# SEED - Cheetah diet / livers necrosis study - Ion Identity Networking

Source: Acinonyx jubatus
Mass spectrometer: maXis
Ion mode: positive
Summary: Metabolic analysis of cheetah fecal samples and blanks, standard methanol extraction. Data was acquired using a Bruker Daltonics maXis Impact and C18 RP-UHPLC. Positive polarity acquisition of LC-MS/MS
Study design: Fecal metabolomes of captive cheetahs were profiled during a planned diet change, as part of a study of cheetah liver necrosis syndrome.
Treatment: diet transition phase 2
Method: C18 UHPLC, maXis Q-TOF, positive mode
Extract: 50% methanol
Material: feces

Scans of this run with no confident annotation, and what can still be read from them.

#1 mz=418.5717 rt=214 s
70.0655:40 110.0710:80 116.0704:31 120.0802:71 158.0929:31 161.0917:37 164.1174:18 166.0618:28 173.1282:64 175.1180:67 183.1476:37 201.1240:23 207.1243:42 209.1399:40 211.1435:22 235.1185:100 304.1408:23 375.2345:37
Small ions: 173.1282 C8H17N2O2+, 164.1174 C9H14N3+, 161.0917 C6H13N2O3+, 120.0802 C8H10N+, 116.0704 C5H10NO2+, 110.0710 C5H8N3+, 70.0655 C4H8N+.

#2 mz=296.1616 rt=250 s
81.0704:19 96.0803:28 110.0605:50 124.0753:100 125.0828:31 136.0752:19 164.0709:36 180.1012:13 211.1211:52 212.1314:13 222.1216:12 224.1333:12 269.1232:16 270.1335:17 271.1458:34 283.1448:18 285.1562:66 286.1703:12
Small ions: 110.0605 C6H8NO+, 96.0803 C6H10N+, 81.0704 C6H9+.

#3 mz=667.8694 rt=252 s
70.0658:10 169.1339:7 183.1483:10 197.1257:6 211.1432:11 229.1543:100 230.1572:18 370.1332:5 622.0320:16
Small ions: 169.1339 C9H17N2O+, 70.0658 C4H8N+.

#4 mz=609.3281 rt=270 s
124.0764:5[C7H10NO+] 180.1017:100[C10H14NO2+] 181.1043:9 182.0830:6 303.1692:46[C17H23N2O3+] 304.1736:12 317.1490:6[C17H21N2O4+] 484.2453:8
C33H45N4O7+; most likely C33H44N4O7 as [M+H]+. No structure assigned. Class: Tetrapyrroles and derivatives.
Chance of each structure for C33H44N4O7 [M+H]+: CCC1=C(C)C(Cc2[nH]c(Cc3[nH]c(CC4NC(=O)C(C)=C4CCO)c(C)c3CCC(=O)O)c(CCC(=O)O)c2C)NC1=O 30%; CC=C1C(=O)NC(Cc2[nH]c(Cc3[nH]c(=CC4NC(=O)C(C)C4CC)c(=CO)c3CCC(=O)O)c(CCC(=O)O)c2C)C1C 4%; CCC1C(=O)NC(Cc2[nH]c(Cc3[nH]c(C=C4NC(=O)C(C)C4CC)c(C)c3CCC(=O)O)c(CCC(=O)O)c2C)C1=CO 4%; none of these 62%

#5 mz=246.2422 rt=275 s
70.0656:6 84.9601:4 88.0759:15 106.0850:8 107.0911:3 124.0835:4 132.9700:5 134.0482:4 202.2170:4[C12H28NO+] 228.2324:32[C14H30NO+] 229.2374:3 246.2420:100[C14H32NO2+ (precursor)]
Composition C14H32NO2+; not identified further. This scan alone may not settle the call.

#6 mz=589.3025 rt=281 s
299.1414:8[C22H19O+] 333.1819:8 346.1918:14 347.1972:6 348.2070:27[C22H26N3O+] 349.2150:8[C24H29O2+] 392.1982:13 405.2066:6[C26H29O4+] 406.2135:20 407.2180:6 421.2366:20 422.2411:6 447.2147:7[C28H31O5+] 464.2186:100 465.2247:74[C28H33O6+] 466.2289:27 467.2354:6 589.3020:24[C33H41N4O6+ (precursor)]
C33H41N4O6+; most likely C33H40N4O6 as [M+H]+. No structure assigned. Class: Tetrapyrroles and derivatives.
Chance of each structure for C33H40N4O6 [M+H]+: CC=C1C(=CC2=NC(=Cc3[nH]c(CC4NC(=O)C(CC)=C4C)c(C)c3CCC(=O)O)C(CCC(=O)O)=C2C)NC(=O)C1C (in silico) 13%; none of these 87%

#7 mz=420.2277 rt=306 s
130.0648:17[C9H8N+] 164.0700:4[C9H10NO2+] 166.0855:34[C9H12NO2+] 180.1003:9 295.1435:100[C18H19N2O2+] 296.1464:22
Tentative composition C25H30N3O3+.

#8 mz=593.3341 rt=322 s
124.0756:7[C7H10NO+] 180.1015:100[C10H14NO2+] 181.1051:8 303.1697:47[C17H23N2O3+] 304.1735:9 343.1644:12[C19H23N2O4+] 344.1729:11[C19H24N2O4+•] 468.2485:8[C26H34N3O5+]
[M+H]+ of C33H44N4O6; best candidate, uncertain: Urobilinogen, CCC1=C(C)C(Cc2[nH]c(Cc3[nH]c(CC4NC(=O)C(C)=C4CC)c(C)c3CCC(=O)O)c(CCC(=O)O)c2C)NC1=O. Class: Tetrapyrroles and derivatives.
Chance of each structure for C33H44N4O6 [M+H]+: Urobilinogen, CCC1=C(C)C(Cc2[nH]c(Cc3[nH]c(CC4NC(=O)C(C)=C4CC)c(C)c3CCC(=O)O)c(CCC(=O)O)c2C)NC1=O 65%; CCC1=C(C)C(Cc2[nH]c(Cc3[nH]c(CC4NC(=O)C(CC)=C4C)c(C)c3CCC(=O)O)c(CCC(=O)O)c2C)NC1=O 6%; none of these 29%

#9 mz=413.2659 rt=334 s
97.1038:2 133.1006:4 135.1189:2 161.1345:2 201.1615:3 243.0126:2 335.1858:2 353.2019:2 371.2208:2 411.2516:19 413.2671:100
Tentative composition C24H38NaO4+.

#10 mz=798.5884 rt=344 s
309.2576:12[C23H33+] 337.2525:5[C24H33O+] 355.2631:25[C24H35O2+] 356.2664:7 373.2735:52[C24H37O3+] 374.2772:15 391.2839:61[C24H39O4+] 392.2497:4 392.2872:16 401.2526:10[C21H37O7+] 401.7542:5 410.2578:15[C30H34O+•] 410.7599:7 413.2663:100[C26H37O4+] 414.2702:10 605.3965:27 605.8972:20 606.3989:8
Tentative composition C48H80NO8+. This ion alone may not settle the call.

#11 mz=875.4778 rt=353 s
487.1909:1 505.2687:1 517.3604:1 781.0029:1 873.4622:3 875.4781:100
Tentative composition C45H72NaO15+. This scan alone may not settle the call.

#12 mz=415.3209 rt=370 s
95.0867:16 131.0853:12[C10H11+] 133.0998:14[C10H13+] 145.0997:15 147.1155:19[C11H15+] 157.0997:16 159.1176:27 173.1325:11[C13H17+] 185.1327:15[C14H17+] 199.1474:13[C15H19+] 213.1639:21[C16H21+] 215.1775:12 227.1790:19[C17H23+] 255.2085:11 397.3095:100[C27H41O2+] 398.3142:27 413.2612:11 413.3026:12
Tentative composition C27H43O3+. This ion alone may not settle the call.

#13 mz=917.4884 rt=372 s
169.0475:5[C6H10NaO4+] 289.0881:3[C10H18NaO8+] 915.5007:2 917.4874:100[C47H74NaO16+ (precursor)]
Tentative composition C47H74NaO16+. This scan alone may not settle the call.

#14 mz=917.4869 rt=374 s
109.0256:2[C4H6NaO2+] 169.0491:5[C8H9O4+] 289.0871:2 914.9812:2 917.4880:100[C47H74NaO16+ (precursor)]
Tentative composition C47H74NaO16+. This scan alone may not settle the call.

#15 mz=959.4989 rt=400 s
109.0277:2[C6H5O2+] 111.0332:1 169.0490:5[C8H9O4+] 170.0528:2 271.0818:1[C12H15O7+] 331.1002:2 332.1046:1[C21H16O4+•] 485.1243:1 488.7352:1 956.4820:1 956.9972:1 957.4962:1 959.4980:100
Tentative composition C49H76NaO17+. This scan alone may not settle the call.

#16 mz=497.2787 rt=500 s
441.2160:21[C24H35NaO4P+] 442.2203:9 494.5633:4 497.2782:100[C28H43NaO4P+ (precursor)]
[M+Na]+ of C28H43O4P; best candidate, uncertain: bis(2,4-ditert-butylphenyl) hydrogen phosphate, CC(C)(C)c1ccc(OP(=O)(O)Oc2ccc(C(C)(C)C)cc2C(C)(C)C)c(C(C)(C)C)c1. Class: Organic phosphoric acids and derivatives. This ion alone may not settle the call.

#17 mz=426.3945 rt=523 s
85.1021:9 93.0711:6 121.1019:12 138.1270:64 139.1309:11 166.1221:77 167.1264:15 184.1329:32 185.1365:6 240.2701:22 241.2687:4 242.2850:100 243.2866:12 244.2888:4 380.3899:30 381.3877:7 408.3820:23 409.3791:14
Losses from the precursor: H2O to 408.3820, CH2O2 to 380.3899. Small ions: 138.1270 C9H16N+.

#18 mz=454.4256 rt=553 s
85.1020:4 121.1002:9[C9H13+] 138.1272:72[C9H16N+] 139.1307:8 166.1222:72[C10H16NO+] 167.1249:10 184.1329:42[C10H18NO2+] 185.1364:4 268.2985:24[C18H38N+] 269.3033:7 270.3143:100[C18H40N+] 271.3179:23 408.4188:25[C27H54NO+] 409.4249:8 436.4139:23[C28H54NO2+] 437.4174:9
[M+H]+ of C28H55NO3; a weak lead is 10-(octadecylamino)-10-oxodecanoic acid, CCCCCCCCCCCCCCCCCCNC(=O)CCCCCCCCC(=O)O or something close to it. Class: Fatty Acyls.
Chance of each structure for C28H55NO3 [M+H]+: 10-(octadecylamino)-10-oxodecanoic acid, CCCCCCCCCCCCCCCCCCNC(=O)CCCCCCCCC(=O)O 69%; none of these 31%

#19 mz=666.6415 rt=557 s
184.8897:5 283.2626:16[C18H35O2+] 284.8124:10 309.2831:10 311.2938:100[C20H39O2+] 312.2982:19 666.6403:27[C42H84NO4+ (precursor)]
Tentative composition C42H84NO4+.
Chance of each structure for C42H84NO4 [M]+: dimethylbis[2-(octadecanoyloxy)ethyl]azanium, CCCCCCCCCCCCCCCCCC(=O)OCC[N+](C)(C)CCOC(=O)CCCCCCCCCCCCCCCCC 30%; none of these 70%

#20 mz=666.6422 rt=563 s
284.8152:11 309.2754:6 310.2812:5 311.2937:100[C20H39O2+] 312.2986:17 664.6210:7 666.6437:22[C42H84NO4+ (precursor)]
Tentative composition C42H84NO4+.
Chance of each structure for C42H84NO4 [M]+: dimethylbis[2-(octadecanoyloxy)ethyl]azanium, CCCCCCCCCCCCCCCCCC(=O)OCC[N+](C)(C)CCOC(=O)CCCCCCCCCCCCCCCCC 30%; none of these 70%

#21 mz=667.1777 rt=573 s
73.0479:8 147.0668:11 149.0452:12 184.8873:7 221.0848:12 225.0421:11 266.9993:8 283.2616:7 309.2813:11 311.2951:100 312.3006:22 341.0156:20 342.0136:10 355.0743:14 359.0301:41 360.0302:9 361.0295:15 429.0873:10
Reads as siloxane background ion.

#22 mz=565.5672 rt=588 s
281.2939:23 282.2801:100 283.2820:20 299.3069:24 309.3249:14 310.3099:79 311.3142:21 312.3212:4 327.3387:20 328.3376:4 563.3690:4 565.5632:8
Tentative composition C36H73N2O2+. This spectrum alone may not be enough to confirm it.

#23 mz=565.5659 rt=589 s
281.2928:23 282.2791:97[C18H36NO+] 283.2834:22 299.3059:21[C18H39N2O+] 309.3248:15[C20H41N2+] 310.3100:100[C20H40NO+] 311.3147:25 327.3366:22[C20H43N2O+] 565.5698:8[C36H73N2O2+ (precursor)]
Likely N-[2-(hexadecanoylamino)ethyl]octadecanamide, CCCCCCCCCCCCCCCCCC(=O)NCCNC(=O)CCCCCCCCCCCCCCC or a close isomer (C36H72N2O2, [M+H]+). Class: Fatty Acyls.
Chance of each structure for C36H72N2O2 [M+H]+: N-[2-(hexadecanoylamino)ethyl]octadecanamide, CCCCCCCCCCCCCCCCCC(=O)NCCNC(=O)CCCCCCCCCCCCCCC 73%; none of these 27%

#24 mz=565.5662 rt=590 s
281.2942:20[C18H37N2+] 282.2786:90[C18H36NO+] 283.2812:22 299.3049:22[C18H39N2O+] 300.3101:5 309.3260:18[C20H41N2+] 310.3103:100[C20H40NO+] 311.3133:21 327.3366:22[C20H43N2O+] 328.3409:5 565.5622:6[C36H73N2O2+ (precursor)]
Likely N-[2-(hexadecanoylamino)ethyl]octadecanamide, CCCCCCCCCCCCCCCCCC(=O)NCCNC(=O)CCCCCCCCCCCCCCC or a close isomer (C36H72N2O2, [M+H]+). Class: Fatty Acyls.
Chance of each structure for C36H72N2O2 [M+H]+: N-[2-(hexadecanoylamino)ethyl]octadecanamide, CCCCCCCCCCCCCCCCCC(=O)NCCNC(=O)CCCCCCCCCCCCCCC 73%; none of these 27%

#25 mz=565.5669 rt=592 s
281.2950:20[C18H37N2+] 282.2788:100[C18H36NO+] 283.2817:21 299.3052:26[C18H39N2O+] 300.3077:5 309.3254:18[C20H41N2+] 310.3102:98[C20H40NO+] 311.3130:21 327.3366:22[C20H43N2O+] 328.3402:6 565.5671:8[C36H73N2O2+ (precursor)]
Likely N-[2-(hexadecanoylamino)ethyl]octadecanamide, CCCCCCCCCCCCCCCCCC(=O)NCCNC(=O)CCCCCCCCCCCCCCC or a close isomer (C36H72N2O2, [M+H]+). Class: Fatty Acyls.
Chance of each structure for C36H72N2O2 [M+H]+: N-[2-(hexadecanoylamino)ethyl]octadecanamide, CCCCCCCCCCCCCCCCCC(=O)NCCNC(=O)CCCCCCCCCCCCCCC 73%; none of these 27%
